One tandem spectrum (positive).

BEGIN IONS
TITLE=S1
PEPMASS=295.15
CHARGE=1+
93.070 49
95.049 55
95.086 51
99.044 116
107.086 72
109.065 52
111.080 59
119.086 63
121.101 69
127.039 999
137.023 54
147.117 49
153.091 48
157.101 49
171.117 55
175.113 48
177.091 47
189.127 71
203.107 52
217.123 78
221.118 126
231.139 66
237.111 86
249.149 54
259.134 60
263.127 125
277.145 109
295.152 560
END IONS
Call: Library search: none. No confident formula. By mass alone: 171.117 C13H15+, 127.039 C6H7O3+, 121.101 C9H13+, 119.086 C9H11+, 109.065 C7H9O+, 107.086 C8H11+, 99.044 C5H7O2+, 95.086 C7H11+, 95.049 C6H7O+. Retention 376 s.

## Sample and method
Organism listed for the study: Pseudonitzschia
Instrument: Q-Exactive
Extract: unfiltered
Setting: coastal seawater site
Material: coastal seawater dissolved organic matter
Dataset: Pseudonitzschia Metabolomes
Accession: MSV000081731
